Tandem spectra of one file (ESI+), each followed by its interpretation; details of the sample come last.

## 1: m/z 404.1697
70.065|1074 (C4H8N+)
79.054|900 (C6H7+)
98.060|3042 (C5H8NO+)
99.044|1018 (C5H7O2+)
107.049|2559 (C7H7O+)
110.071|3972
122.071|1718
123.079|4973 (C6H12NaO+)
124.087|6035
125.059|1687 (C7H9O2+)
153.055|815 (C8H9O3+)
155.070|818 (C8H11O3+)
167.070|1193 (C9H11O3+)
274.105|2101 (C13H17NNaO4+)
288.121|5000 (C14H19NNaO4+)
300.120|1139 (C15H19NNaO4+)
344.147|10000 (C17H23NNaO5+ (C2H4O2 lost))
404.168|5625 (C19H27NNaO7+ (precursor))
Result: Likely formula C19H27NO7 ([M+Na]+, ion C19H27NNaO7+). This scan alone may not settle the call. Confidence 0.85. Retention time: 329 s.

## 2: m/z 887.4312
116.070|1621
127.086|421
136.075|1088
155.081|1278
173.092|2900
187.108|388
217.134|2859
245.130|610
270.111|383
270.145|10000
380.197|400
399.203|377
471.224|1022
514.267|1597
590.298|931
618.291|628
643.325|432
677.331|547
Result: Low-mass fragments fit 173.092 C7H13N2O3+, 155.081 C7H11N2O2+, 136.075 C8H10NO+, 116.070 C5H10NO2+. Retention time: 329 s.

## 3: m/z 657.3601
84.080|617 (C5H10N+)
86.096|467 (C5H12N+)
101.060|270 (C5H9O2+)
116.070|828 (C5H10NO2+)
137.024|261 (C7H5O3+)
162.876|244
237.122|540 (C10H18N2NaO3+)
334.174|1127 (C15H25N3NaO4+)
460.252|227 (C21H35N5NaO5+)
461.237|2086
514.299|3315 (C25H41N5NaO5+)
560.305|2893 (C26H43N5NaO7+ (C5H7NO lost))
574.831|248
657.358|10000 (C31H50N6NaO8+ (precursor))
Result: Likely formula C31H50N6O8 ([M+Na]+, ion C31H50N6NaO8+). Another ion of the same compound would help confirm this. Confidence 0.86. Retention time: 333 s.

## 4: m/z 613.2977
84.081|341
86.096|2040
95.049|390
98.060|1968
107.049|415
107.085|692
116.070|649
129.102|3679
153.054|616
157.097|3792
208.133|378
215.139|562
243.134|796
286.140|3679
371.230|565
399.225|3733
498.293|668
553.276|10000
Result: Formula candidates: C29H45N2O12+ (92% of fragment height). Neutral losses: C2H4O2 to 553.276. Low-mass fragments fit 157.097 C7H13N2O2+, 129.102 C6H13N2O+, 116.070 C5H10NO2+, 107.085 C8H11+, 98.060 C5H8NO+, 86.096 C5H12N+. Possible markers: 86.096 (leucine or isoleucine immonium). Retention time: 335 s.

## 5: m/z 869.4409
199.107|2137 (C9H15N2O3+)
217.133|4343 (C13H17N2O+)
227.103|4236 (C10H15N2O4+)
229.118|1234 (C10H17N2O4+)
245.129|593 (C14H17N2O2+)
247.128|328
288.172|394
326.171|682 (C15H24N3O5+)
344.182|10000 (C15H26N3O6+)
379.198|943
471.225|635
491.248|458
498.271|1521
526.266|1130
588.303|2649
659.339|303
Result: Best ion formula, uncertain: C42H61N8O12+. Confidence 0.69. Retention time: 335 s.

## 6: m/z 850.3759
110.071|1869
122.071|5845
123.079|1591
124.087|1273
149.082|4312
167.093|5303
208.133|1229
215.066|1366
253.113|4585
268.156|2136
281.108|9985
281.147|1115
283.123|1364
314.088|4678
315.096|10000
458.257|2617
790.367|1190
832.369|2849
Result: Low-mass fragments fit 167.093 C7H11N4O+, 149.082 C7H9N4+, 124.087 C6H10N3+, 122.071 C6H8N3+, 110.071 C5H8N3+. Possible markers: 110.071 (histidine immonium). Retention time: 337 s.

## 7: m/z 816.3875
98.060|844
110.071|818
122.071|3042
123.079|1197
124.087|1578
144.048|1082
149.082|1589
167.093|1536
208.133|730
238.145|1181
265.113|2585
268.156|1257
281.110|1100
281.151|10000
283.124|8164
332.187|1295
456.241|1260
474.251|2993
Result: Low-mass fragments fit 167.093 C7H11N4O+, 149.082 C7H9N4+, 124.087 C6H10N3+, 122.071 C6H8N3+, 110.071 C5H8N3+, 98.060 C5H8NO+. Retention time: 337 s.

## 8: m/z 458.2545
70.065|6670 (C4H8N+)
73.065|1642 (C4H9O+)
74.060|4570 (C3H8NO+)
87.044|3540 (C4H7O2+)
89.060|10000
98.060|7407 (C5H8NO+)
101.060|4124 (C5H9O2+)
103.039|4832 (C4H7O3+)
110.071|2573
116.071|7876 (C5H10NO2+)
117.055|4172 (C5H9O3+)
128.107|4265 (C7H14NO+)
131.071|2061 (C6H11O3+)
133.086|5093
154.087|2184 (C8H12NO2+)
157.102|1555 (C12H13+)
162.092|1559 (C10H12NO+)
458.258|3679 (C26H36NO6+ (precursor))
Result: Best ion formula, uncertain: C26H36NO6+. Confidence 0.57. Retention time: 339 s.

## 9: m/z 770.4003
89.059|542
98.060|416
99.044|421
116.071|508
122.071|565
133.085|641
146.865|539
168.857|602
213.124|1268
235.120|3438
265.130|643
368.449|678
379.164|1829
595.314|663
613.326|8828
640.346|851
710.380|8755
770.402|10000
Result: Low-mass fragments fit 122.071 C6H8N3+, 116.071 C5H10NO2+, 89.059 C4H9O2+. Retention time: 343 s.

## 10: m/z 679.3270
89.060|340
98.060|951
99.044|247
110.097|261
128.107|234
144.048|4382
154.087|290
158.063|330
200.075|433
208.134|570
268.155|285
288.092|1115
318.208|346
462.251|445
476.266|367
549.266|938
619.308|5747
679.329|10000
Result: Low-mass fragments fit 154.087 C8H12NO2+, 98.060 C5H8NO+, 89.060 C4H9O2+. Retention time: 344 s.

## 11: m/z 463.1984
70.065|1962 (C4H8N+)
72.081|1192 (C4H10N+)
86.097|1359 (C5H12N+)
116.070|830 (C5H10NO2+)
120.081|1044 (C8H10N+)
139.098|758 (C6H11N4+)
223.116|884
261.102|1467 (C17H13N2O+)
264.090|2786 (C16H12N2O2+•)
276.115|1657 (C19H16O2+•)
286.099|4516 (C20H14O2+•)
304.110|10000 (C20H16O3+•)
314.093|6467 (C19H12N3O2+)
320.103|1231 (C18H14N3O3+)
350.115|6629 (C21H18O5+•)
399.184|2202
445.189|4835
463.202|6025 (C25H27N4O5+ (precursor))
Result: Likely formula C25H26N4O5 ([M+H]+, ion C25H27N4O5+). Confidence 0.85. Retention time: 346 s.
Possible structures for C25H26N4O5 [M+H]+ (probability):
CCC(C)C(NC(=O)C(Cc1c[nH]c2ccccc12)n1c(O)nc2ccccc2c1=O)C(=O)O: 0.17
CC(C)CC(NC(=O)C(Cc1c[nH]c2ccccc12)n1c(=O)[nH]c2ccccc2c1=O)C(=O)O: 0.06
not listed: 0.77

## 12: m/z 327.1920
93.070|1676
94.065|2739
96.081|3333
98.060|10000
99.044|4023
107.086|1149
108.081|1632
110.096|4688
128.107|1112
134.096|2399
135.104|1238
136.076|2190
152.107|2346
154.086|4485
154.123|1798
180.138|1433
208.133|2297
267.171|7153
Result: Formula candidates: C16H27N2O5+ (100% of fragment height). The first would be C16H26N2O5 as [M+H]+. If C16H27N2O5+: fragments: 267.171 C14H23N2O3+, 208.133 C12H18NO2+, 180.138 C11H18NO+, 154.123 C9H16NO+, 154.086 C8H12NO2+, 152.107 C9H14NO+, 136.076 C8H10NO+, 134.096 C9H12N+, 128.107 C7H14NO+, 110.096 C7H12N+, 108.081 C7H10N+, 107.086 C8H11+, 99.044 C5H7O2+, 98.060 C5H8NO+, 96.081 C6H10N+, 94.065 C6H8N+, 93.070 C7H9+. Neutral losses: C2H4O2 to 267.171. Retention time: 350 s.

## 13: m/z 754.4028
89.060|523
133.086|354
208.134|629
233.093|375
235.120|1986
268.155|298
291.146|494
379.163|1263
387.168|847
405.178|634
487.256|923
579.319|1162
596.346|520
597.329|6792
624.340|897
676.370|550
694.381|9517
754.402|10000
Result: Neutral losses: C2H4O2 to 694.381. Low-mass fragments fit 89.060 C4H9O2+. Retention time: 353 s.

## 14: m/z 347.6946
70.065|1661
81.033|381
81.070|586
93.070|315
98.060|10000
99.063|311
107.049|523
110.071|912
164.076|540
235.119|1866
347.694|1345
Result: Low-mass fragments fit 110.071 C5H8N3+, 107.049 C7H7O+, 98.060 C5H8NO+, 81.070 C6H9+, 70.065 C4H8N+. Possible markers: 70.065 (proline immonium). Retention time: 355 s.

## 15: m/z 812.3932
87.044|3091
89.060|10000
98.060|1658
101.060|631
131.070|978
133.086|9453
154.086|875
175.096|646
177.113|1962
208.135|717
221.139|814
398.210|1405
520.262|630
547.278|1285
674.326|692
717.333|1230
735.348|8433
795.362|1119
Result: Low-mass fragments fit 154.086 C8H12NO2+, 131.070 C6H11O3+, 101.060 C5H9O2+, 98.060 C5H8NO+, 89.060 C4H9O2+, 87.044 C4H7O2+. Possible markers: 89.060 (polyethylene glycol unit). Retention time: 360 s.

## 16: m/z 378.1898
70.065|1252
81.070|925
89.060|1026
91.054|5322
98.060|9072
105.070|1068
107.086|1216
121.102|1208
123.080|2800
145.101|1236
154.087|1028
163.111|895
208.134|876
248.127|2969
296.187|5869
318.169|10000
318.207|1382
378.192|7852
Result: Low-mass fragments fit 145.101 C11H13+, 123.080 C8H11O+, 121.102 C9H13+, 107.086 C8H11+, 105.070 C8H9+, 98.060 C5H8NO+, 91.054 C7H7+, 89.060 C4H9O2+, 81.070 C6H9+, 70.065 C4H8N+. Possible markers: 91.054 (benzyl or tropylium). Retention time: 368 s.

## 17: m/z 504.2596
69.070|1218 (C5H9+)
87.044|1315 (C4H7O2+)
89.060|4944
98.060|4473 (C5H8NO+)
99.044|2590 (C5H7O2+)
110.096|6343 (C7H12N+)
128.107|10000 (C7H14NO+)
133.086|2417
154.086|6304 (C8H12NO2+)
170.118|1007 (C9H16NO2+)
180.139|1620 (C11H18NO+)
193.086|2532 (C11H13O3+)
208.134|3188 (C12H18NO2+)
249.128|1077 (C18H17O+)
268.156|2637
346.203|1221
426.231|1576
444.241|3887
Result: Likely formula C27H37NO8 ([M+H]+, ion C27H38NO8+). Confidence 0.84. Retention time: 374 s.

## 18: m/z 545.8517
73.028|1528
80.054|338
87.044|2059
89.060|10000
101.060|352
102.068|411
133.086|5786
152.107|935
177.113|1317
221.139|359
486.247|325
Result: Low-mass fragments fit 152.107 C9H14NO+, 89.060 C4H9O2+, 87.044 C4H7O2+, 73.028 C3H5O2+. Possible markers: 89.060 (polyethylene glycol unit). Retention time: 375 s.

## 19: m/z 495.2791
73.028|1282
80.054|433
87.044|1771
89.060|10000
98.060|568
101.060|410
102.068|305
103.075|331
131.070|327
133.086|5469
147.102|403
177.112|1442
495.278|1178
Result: Best ion formula, uncertain: C26H40NO8+. The selected precursor is its M+1 isotope peak. Confidence 0.87. Retention time: 379 s.

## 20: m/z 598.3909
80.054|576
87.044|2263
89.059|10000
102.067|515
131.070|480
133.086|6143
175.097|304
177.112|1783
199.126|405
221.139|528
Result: Low-mass fragments fit 89.059 C4H9O2+, 87.044 C4H7O2+. Possible markers: 89.059 (polyethylene glycol unit). Retention time: 380 s.

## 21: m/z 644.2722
84.081|6025 (C5H10N+)
127.087|1907 (C6H11N2O+)
220.097|845 (C12H14NO3+)
235.108|1473 (C12H15N2O3+)
244.145|765 (C14H18N3O+)
253.119|873 (C12H17N2O4+)
263.103|3682 (C13H15N2O4+)
281.114|820 (C13H17N2O5+)
318.182|1693 (C17H24N3O3+)
346.177|4021 (C18H24N3O4+)
355.213|739
363.203|923 (C18H27N4O4+)
391.199|9907 (C19H27N4O5+)
463.234|1004
499.219|1753 (C25H31N4O7+)
508.256|886 (C27H34N5O5+)
527.213|10000 (C26H31N4O8+)
644.271|745 (C34H38N5O8+ (precursor))
Result: Best ion formula, uncertain: C34H38N5O8+. Confidence 0.57. Retention time: 400 s.

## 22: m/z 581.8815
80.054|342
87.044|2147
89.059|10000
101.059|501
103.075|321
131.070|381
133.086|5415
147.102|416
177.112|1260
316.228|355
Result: Low-mass fragments fit 101.059 C5H9O2+, 89.059 C4H9O2+, 87.044 C4H7O2+. Possible markers: 89.059 (polyethylene glycol unit). Retention time: 411 s.

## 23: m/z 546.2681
73.028|1757 (C3H5O2+)
80.054|727
87.044|1812 (C4H7O2+)
89.060|10000 (C4H9O2+)
98.060|1277 (C5H8NO+)
101.060|659 (C5H9O2+)
102.067|684
133.086|6069
177.112|1700 (C8H17O4+)
340.188|3926 (C19H27NNaO3+)
396.214|804 (C22H31NNaO4+)
400.210|676 (C21H31NNaO5+)
408.215|3596 (C23H31NNaO4+)
426.225|662 (C23H33NNaO5+)
464.265|656 (C25H38NO7+ (C2H3NaO2 lost))
468.235|3726 (C25H35NNaO6+ (C2H6O3 lost))
486.246|8638 (C25H37NNaO7+ (C2H4O2 lost))
546.267|7759 (C27H41NNaO9+ (precursor))
Result: Likely formula C27H41NO9 ([M+Na]+, ion C27H41NNaO9+). This scan alone may not settle the call. Confidence 0.90. Retention time: 415 s.
Possible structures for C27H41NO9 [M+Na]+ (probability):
CC(=O)OC(C)C=CC(=O)NC1CC(C)C(CC=C(C)C=CC2OC(C)(O)C(O)C3(CO3)C2O)OC1C: 0.23
not listed: 0.77

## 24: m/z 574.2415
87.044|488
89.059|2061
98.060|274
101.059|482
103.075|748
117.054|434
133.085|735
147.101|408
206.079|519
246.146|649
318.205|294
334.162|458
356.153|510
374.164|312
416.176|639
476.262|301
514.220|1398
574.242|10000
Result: Neutral losses: C2H4O2 to 514.220, H3PO4 to 476.262. Low-mass fragments fit 147.101 C7H15O3+, 117.054 C5H9O3+, 103.075 C5H11O2+, 101.059 C5H9O2+, 98.060 C5H8NO+, 89.059 C4H9O2+, 87.044 C4H7O2+. Possible markers: 89.059 (polyethylene glycol unit). Retention time: 429 s.

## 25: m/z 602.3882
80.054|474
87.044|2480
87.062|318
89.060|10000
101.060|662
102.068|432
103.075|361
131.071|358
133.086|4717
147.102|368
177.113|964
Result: Low-mass fragments fit 101.060 C5H9O2+, 89.060 C4H9O2+, 87.044 C4H7O2+. Possible markers: 89.060 (polyethylene glycol unit). Retention time: 435 s.

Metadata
Organism or sample type: Burkholderia
Mass spectrometer: Orbitrap ID-X
Preparation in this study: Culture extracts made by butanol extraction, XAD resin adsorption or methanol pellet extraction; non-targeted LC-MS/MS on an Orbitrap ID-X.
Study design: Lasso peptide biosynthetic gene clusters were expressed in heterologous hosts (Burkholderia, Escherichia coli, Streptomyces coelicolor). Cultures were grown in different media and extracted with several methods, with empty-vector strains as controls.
Method: Orbitrap ID-X LC-MS/MS
Extract: XAD resin
Data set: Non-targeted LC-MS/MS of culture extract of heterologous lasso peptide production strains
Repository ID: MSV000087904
